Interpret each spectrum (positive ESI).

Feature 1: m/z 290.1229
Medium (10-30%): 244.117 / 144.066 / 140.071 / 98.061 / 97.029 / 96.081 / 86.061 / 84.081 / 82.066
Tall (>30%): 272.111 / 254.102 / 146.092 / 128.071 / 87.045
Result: Neutral losses: 2 H2O to 254.102, C6H10O4 to 144.066, C6H10O5 to 128.071, C8H13NO5 to 87.045. By mass alone: 146.092 C5H12N3O2+, 140.071 C7H10NO2+, 128.071 C6H10NO2+, 87.045 C4H7O2+, 82.066 C5H8N+. No formula scored well. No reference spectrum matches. RT 18 s.

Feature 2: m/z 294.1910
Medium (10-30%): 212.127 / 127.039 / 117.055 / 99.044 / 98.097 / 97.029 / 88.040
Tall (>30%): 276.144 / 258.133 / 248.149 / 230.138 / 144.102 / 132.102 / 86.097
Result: Neutral losses: C2H6O to 248.149. By mass alone: 132.102 C6H14NO2+, 117.055 C5H9O3+, 98.097 C6H12N+, 88.040 C3H6NO2+, 86.097 C5H12N+. Often a marker: 86.097 (leucine or isoleucine immonium); isomers are possible. No formula scored well. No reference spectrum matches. RT 21 s.

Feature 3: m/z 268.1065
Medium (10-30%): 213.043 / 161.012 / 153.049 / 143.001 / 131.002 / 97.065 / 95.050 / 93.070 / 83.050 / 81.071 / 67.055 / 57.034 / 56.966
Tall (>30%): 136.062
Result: By mass alone: 136.062 C5H6N5+, 95.050 C6H7O+, 93.070 C7H9+, 81.071 C6H9+, 67.055 C5H7+. Often a marker: 136.062 (protonated adenine); isomers are possible. No formula scored well. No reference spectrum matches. RT 21 s.

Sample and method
Sample origin: Solanum tuberosum
Acquired on: Orbitrap
Material: tuber skin (periderm)
Extract: methanol with 1% acetic acid
MassIVE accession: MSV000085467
